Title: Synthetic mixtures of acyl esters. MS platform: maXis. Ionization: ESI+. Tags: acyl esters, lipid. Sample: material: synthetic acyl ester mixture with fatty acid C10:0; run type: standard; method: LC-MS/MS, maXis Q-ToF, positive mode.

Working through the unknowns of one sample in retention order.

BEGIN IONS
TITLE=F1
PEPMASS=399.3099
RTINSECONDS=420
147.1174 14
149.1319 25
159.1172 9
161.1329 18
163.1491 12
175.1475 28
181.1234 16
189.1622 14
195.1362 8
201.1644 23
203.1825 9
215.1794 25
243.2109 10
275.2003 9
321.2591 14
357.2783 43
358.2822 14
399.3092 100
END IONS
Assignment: By mass alone: 161.1329 C12H17+, 159.1172 C12H15+, 149.1319 C11H17+.

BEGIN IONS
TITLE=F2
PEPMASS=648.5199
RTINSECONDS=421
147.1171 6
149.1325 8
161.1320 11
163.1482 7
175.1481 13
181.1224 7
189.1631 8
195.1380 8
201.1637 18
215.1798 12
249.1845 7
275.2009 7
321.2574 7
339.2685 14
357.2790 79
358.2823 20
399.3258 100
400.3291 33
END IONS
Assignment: Best ion formula, uncertain: C39H70NO6+. (p = 0.56).
Annotated peaks: 399.3258 C27H43O2+; 357.2790 C24H37O2+; 339.2685 C24H35O+; 321.2574 C24H33+; 275.2009 C18H27O2+; 249.1845 C16H25O2+; 215.1798 C16H23+; 201.1637 C15H21+; 195.1380 C12H19O2+; 189.1631 C14H21+; 181.1224 C11H17O2+; 175.1481 C13H19+; 163.1482 C12H19+; 161.1320 C12H17+; 149.1325 C11H17+; 147.1171 C11H15+

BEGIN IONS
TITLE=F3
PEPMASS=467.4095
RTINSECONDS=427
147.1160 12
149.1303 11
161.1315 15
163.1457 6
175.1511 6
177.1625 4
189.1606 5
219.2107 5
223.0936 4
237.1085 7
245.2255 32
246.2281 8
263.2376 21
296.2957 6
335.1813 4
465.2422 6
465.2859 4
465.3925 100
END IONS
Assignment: C29H55O4+; most likely C29H54O4 as [M+H]+. No structure assigned.

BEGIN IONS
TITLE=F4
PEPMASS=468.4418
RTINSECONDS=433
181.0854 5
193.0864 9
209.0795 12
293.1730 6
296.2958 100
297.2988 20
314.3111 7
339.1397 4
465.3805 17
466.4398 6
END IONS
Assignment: The ion is C29H58NO3+.

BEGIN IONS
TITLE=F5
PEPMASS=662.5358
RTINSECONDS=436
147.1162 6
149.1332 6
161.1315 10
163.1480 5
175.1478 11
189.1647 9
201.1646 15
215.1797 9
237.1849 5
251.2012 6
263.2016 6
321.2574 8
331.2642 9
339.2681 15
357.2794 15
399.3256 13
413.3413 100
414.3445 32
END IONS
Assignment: Best ion formula, uncertain: C40H72NO6+. (p = 0.65).
Annotated peaks: 413.3413 C28H45O2+; 399.3256 C27H43O2+; 357.2794 C24H37O2+; 339.2681 C24H35O+; 331.2642 C22H35O2+; 321.2574 C24H33+; 251.2012 C16H27O2+; 237.1849 C15H25O2+; 215.1797 C16H23+; 201.1646 C15H21+; 175.1478 C13H19+; 163.1480 C12H19+; 161.1315 C12H17+; 149.1332 C11H17+; 147.1162 C11H15+

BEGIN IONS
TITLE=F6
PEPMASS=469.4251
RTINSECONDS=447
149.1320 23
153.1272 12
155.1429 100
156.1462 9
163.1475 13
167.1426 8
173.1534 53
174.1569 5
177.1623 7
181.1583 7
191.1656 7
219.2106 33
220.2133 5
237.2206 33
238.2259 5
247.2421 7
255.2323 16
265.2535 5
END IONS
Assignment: C29H57O4+; most likely C29H56O4 as [M+H]+. No structure assigned. Class: Fatty Acyls. (p = 1.00).
Structure candidates for C29H56O4 [M+H]+, most likely first: 9-decanoyloxynonadecanoic acid, CCCCCCCCCCC(CCCCCCCC(=O)O)OC(=O)CCCCCCCCC 0.09; 12-hydroxy stearic acid-C10:0, CCCCCCCCCC(=O)OC(CCCCCCC)CCCCCCCCCCC(=O)O 0.08; none of these 0.83
Annotated peaks: 255.2323 C16H31O2+; 247.2421 C18H31+; 237.2206 C16H29O+; 219.2106 C16H27+; 181.1583 C12H21O+; 173.1534 C10H21O2+; 167.1426 C11H19O+; 163.1475 C12H19+; 155.1429 C10H19O+; 153.1272 C10H17O+; 149.1320 C11H17+

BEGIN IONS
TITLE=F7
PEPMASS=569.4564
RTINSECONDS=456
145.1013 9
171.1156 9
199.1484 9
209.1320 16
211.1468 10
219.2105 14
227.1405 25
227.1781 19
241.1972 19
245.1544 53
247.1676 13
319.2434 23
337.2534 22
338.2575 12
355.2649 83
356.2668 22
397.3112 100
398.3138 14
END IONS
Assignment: The ion is C37H61O4+.

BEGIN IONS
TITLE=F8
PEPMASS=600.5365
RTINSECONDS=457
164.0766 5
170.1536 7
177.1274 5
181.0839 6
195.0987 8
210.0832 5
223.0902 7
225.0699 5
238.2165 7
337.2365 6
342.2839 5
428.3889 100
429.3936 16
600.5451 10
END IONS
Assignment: Tentative formulas, best first: C39H70NO3+ (score 0.61, explains 49%). Assuming C39H70NO3+: main product ions: 428.3889 C29H50NO+, 238.2165 C15H28NO+, 177.1274 C12H17O+, 170.1536 C10H20NO+.

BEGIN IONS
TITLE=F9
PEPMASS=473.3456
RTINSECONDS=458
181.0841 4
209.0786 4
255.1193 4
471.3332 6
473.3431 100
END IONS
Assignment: C24H50NaO7+; most likely C24H50O7 as [M+Na]+. No structure assigned. This scan alone may not settle the call. (p = 0.70).
Structure candidates for C24H50O7 [M+Na]+, most likely first: Hexaethylene glycol monododecyl ether, CCCCCCCCCCCCOCCOCCOCCOCCOCCOCCO 0.30; CC(C)CC(C)CC(CC(C)C)OCCOCCOCCOCCOCCOCCO 0.04; none of these 0.66

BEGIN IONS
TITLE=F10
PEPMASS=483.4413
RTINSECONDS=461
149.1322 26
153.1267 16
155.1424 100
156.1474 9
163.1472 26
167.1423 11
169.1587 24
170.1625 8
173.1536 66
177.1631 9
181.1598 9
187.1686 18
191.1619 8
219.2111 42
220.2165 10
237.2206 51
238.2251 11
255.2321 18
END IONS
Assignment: C30H59O4+; most likely C30H58O4 as [M+H]+. No structure assigned. Class: Fatty Acyls. (p = 0.97).
Structure candidates for C30H58O4 [M+H]+, most likely first: CCCCCCCCCCCCCCCCCC(CC(=O)O)OC(=O)CCCCCCCCC (in silico) 0.07; 9-decanoyloxyicosanoic acid, CCCCCCCCCCCC(CCCCCCCC(=O)O)OC(=O)CCCCCCCCC 0.06; CCCCCCCCCCCCCCCCCCC(OC(=O)CCCCCCCCC)C(=O)O (in silico) 0.03; none of these 0.84
Annotated peaks: 255.2321 C16H31O2+; 237.2206 C16H29O+; 219.2111 C16H27+; 187.1686 C11H23O2+; 177.1631 C13H21+; 173.1536 C10H21O2+; 169.1587 C11H21O+; 167.1423 C11H19O+; 163.1472 C12H19+; 155.1424 C10H19O+; 153.1267 C10H17O+; 149.1322 C11H17+

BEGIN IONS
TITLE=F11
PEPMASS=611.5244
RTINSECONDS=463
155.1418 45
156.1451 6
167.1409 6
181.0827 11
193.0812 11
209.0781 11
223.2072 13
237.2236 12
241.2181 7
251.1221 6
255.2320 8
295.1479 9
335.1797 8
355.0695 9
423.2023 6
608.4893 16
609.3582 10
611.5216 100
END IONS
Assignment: Best ion formula, uncertain: C37H71O6+.

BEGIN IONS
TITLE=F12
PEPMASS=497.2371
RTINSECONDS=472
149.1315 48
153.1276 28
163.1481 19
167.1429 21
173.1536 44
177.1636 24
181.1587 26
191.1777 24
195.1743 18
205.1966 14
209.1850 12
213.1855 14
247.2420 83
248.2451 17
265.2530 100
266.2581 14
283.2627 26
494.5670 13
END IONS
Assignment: By mass alone: 173.1536 C10H21O2+, 167.1429 C11H19O+, 163.1481 C12H19+, 153.1276 C10H17O+.

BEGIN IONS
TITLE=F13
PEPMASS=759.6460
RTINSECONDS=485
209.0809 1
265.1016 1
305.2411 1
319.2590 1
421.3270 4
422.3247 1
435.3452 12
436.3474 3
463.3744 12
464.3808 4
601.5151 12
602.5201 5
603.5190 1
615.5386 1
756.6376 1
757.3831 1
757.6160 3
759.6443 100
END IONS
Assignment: Best ion formula, uncertain: C46H88NaO6+.
Annotated peaks: 759.6443 C46H88NaO6+ (precursor); 601.5151 C37H70NaO4+; 463.3744 C27H52NaO4+; 421.3270 C24H46NaO4+; 209.0809 C11H13O4+

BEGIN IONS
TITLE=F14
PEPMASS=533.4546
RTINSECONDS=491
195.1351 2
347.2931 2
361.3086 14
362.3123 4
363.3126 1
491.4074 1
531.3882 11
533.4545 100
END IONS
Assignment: [M+Na]+ of C32H62O4; a weak lead is 2-hexadecanoyloxyhexadecanoic acid, CCCCCCCCCCCCCCCC(=O)OC(CCCCCCCCCCCCCC)C(=O)O or something close to it. This ion alone may not settle the call. (p = 0.50).
Annotated peaks: 533.4545 C32H62NaO4+ (precursor); 491.4074 C29H56NaO4+ loss of C3H6; 361.3086 C22H42NaO2+; 347.2931 C21H40NaO2+; 195.1351 C10H20NaO2+

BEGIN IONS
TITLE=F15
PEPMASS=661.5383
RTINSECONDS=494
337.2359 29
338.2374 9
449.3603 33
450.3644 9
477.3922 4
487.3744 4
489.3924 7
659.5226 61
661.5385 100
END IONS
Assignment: Best ion formula, uncertain: C39H74NaO6+.

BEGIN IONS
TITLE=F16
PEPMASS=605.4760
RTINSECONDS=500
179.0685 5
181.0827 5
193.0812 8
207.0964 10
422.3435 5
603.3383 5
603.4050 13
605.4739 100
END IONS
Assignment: Best ion formula, uncertain: C35H66NaO6+. This scan alone may not settle the call.

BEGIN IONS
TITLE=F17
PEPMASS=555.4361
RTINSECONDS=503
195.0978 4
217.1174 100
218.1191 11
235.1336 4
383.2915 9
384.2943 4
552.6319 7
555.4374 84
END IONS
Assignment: Tentative formulas, best first: C31H59N2O6+ (score 0.08, explains 52%).

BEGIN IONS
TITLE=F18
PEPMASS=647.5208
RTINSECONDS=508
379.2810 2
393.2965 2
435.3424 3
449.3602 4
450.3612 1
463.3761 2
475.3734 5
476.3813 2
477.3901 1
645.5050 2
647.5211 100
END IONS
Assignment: The ion is C38H72NaO6+.

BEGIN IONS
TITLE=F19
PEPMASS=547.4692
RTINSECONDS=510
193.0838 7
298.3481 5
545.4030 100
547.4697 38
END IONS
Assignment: Best ion formula, uncertain: C33H64NaO4+. This ion alone may not settle the call. Much of the strong signal is not assigned to this ion.

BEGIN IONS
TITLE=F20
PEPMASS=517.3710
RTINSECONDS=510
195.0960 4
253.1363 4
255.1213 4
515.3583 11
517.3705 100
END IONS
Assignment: Reads as siloxane background ion. This scan alone may not settle the call. (p = 0.93)

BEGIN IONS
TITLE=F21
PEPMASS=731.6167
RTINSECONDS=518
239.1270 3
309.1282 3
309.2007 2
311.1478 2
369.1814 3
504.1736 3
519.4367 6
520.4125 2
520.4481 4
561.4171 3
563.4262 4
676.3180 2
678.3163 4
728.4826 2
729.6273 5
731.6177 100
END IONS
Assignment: Best ion formula, uncertain: C44H84NaO6+. This scan alone may not settle the call.

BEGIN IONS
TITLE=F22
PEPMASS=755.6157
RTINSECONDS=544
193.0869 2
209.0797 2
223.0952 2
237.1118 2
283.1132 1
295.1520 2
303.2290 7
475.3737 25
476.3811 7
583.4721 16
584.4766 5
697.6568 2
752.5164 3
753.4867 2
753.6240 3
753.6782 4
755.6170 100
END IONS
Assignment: Best ion formula, uncertain: C48H83O6+. This scan alone may not settle the call.

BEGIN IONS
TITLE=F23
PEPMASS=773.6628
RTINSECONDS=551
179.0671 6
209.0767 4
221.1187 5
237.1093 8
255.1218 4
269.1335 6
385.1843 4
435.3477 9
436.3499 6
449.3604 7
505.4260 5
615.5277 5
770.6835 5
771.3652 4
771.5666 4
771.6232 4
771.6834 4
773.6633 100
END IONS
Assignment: Best ion formula, uncertain: C47H90NaO6+. This scan alone may not settle the call.

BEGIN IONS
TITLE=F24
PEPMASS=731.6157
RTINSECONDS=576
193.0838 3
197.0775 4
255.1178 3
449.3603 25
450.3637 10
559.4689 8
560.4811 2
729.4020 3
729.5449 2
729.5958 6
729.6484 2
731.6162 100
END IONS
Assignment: Best ion formula, uncertain: C44H84NaO6+.
Annotated peaks: 731.6162 C44H84NaO6+ (precursor); 559.4689 C34H64NaO4+; 449.3603 C26H50NaO4+; 197.0775 C8H14NaO4+; 193.0838 C9H14NaO3+
